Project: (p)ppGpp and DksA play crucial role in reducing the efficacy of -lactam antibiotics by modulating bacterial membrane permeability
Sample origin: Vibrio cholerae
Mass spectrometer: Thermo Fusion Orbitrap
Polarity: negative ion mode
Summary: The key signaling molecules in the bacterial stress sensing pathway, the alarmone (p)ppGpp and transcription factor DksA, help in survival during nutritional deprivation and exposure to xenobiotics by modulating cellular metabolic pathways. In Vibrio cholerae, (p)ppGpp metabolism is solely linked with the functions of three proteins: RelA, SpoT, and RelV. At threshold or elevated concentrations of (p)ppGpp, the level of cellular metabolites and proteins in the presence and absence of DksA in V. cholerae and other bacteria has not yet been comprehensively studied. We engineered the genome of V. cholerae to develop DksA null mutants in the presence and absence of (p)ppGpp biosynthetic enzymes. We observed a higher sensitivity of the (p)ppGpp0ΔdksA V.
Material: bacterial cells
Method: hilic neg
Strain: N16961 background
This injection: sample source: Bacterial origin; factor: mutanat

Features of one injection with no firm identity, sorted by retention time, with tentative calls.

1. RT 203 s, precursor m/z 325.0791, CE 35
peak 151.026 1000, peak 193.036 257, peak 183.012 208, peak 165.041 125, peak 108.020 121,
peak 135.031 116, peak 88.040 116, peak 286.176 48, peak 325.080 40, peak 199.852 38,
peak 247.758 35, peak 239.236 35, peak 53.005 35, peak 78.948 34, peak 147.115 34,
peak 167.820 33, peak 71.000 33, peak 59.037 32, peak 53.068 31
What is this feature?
C12H13N4O7-; most likely C12H14N4O7 as [M-H]-. No structure assigned. Confidence 0.87.
Chance of each structure for C12H14N4O7 [M-H]-: CC(=O)OCC1OC(n2cnc3c(=O)[nH]c(=O)[nH]c32)C(O)C1O, p=49%; something else, p=51%
Peak assignments: 325.080: C12H13N4O7- precursor; 193.036: C7H5N4O3-; 165.041: C6H5N4O2-; 151.026: C5H3N4O2-; 135.031: C5H3N4O-; 108.020: C4H2N3O-; 88.040: C3H6NO2-

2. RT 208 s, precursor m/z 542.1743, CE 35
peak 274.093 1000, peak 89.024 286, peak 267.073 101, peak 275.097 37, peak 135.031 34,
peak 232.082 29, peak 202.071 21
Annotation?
Candidate ion formulas, none certain: C20H32NO16-, score 0.23.

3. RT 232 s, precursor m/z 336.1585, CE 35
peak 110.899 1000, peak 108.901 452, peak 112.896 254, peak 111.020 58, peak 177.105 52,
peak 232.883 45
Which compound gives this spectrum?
Ion formula C15H27ClNO5-; adduct and structure open. This ion alone may not settle the call. Much of the strong signal is not assigned to this ion. The spectrum may be mixed.

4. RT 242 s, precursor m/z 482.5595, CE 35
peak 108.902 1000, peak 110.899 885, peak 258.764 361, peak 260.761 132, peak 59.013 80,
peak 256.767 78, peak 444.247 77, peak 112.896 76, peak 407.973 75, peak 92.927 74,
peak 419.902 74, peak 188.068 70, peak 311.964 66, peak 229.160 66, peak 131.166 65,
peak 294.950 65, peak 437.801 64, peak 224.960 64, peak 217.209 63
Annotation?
Likely inorganic or metal-containing ion. Confidence 0.80.

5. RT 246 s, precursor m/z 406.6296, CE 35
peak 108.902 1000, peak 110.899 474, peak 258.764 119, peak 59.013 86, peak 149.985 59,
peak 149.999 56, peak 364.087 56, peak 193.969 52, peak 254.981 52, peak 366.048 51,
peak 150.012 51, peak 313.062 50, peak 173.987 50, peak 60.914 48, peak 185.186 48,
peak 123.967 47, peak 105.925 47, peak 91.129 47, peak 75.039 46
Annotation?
Likely inorganic or metal-containing ion. Confidence 0.80.

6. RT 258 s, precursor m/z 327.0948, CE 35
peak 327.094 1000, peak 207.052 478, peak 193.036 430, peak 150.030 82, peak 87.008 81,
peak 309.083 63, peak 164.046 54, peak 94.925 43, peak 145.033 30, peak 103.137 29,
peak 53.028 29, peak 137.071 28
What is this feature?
[M-H]- of C12H16N4O7, probably Cc1nc2c(=O)[nH]c(=O)[nH]c2n(CC(O)C(O)C(O)CO)c1=O. Likely class: Pteridines and derivatives. Confidence 0.71.
Chance of each structure for C12H16N4O7 [M-H]-: Cc1nc2c(=O)[nH]c(=O)[nH]c2n(CC(O)C(O)C(O)CO)c1=O, p=71%; O=c1nc2n(CC(O)C(O)C(O)CO)cc(CO)nc-2c(=O)[nH]1, p=4%; something else, p=25%
Peak assignments: 327.094: C12H15N4O7- precursor; 309.083: C12H13N4O6- (loss of H2O); 207.052: C8H7N4O3-; 193.036: C7H5N4O3-; 164.046: C7H6N3O2-; 150.030: C6H4N3O2-; 137.071: C7H9N2O-; 87.008: C3H3O3-

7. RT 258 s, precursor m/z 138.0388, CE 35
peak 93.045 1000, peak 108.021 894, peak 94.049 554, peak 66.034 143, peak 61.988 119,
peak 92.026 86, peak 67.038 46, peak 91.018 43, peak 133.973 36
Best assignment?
Ion formula C6H5N2O2-; adduct and structure open. What was isolated is the M+1 isotope of that ion. The spectrum may be mixed.

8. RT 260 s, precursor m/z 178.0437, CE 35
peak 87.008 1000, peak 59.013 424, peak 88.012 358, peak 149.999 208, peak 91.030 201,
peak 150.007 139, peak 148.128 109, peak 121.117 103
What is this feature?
C6H9O6-; most likely C6H10O6 as [M-H]-. No structure assigned. What was isolated is the M+1 isotope of that ion. Confidence 0.91.
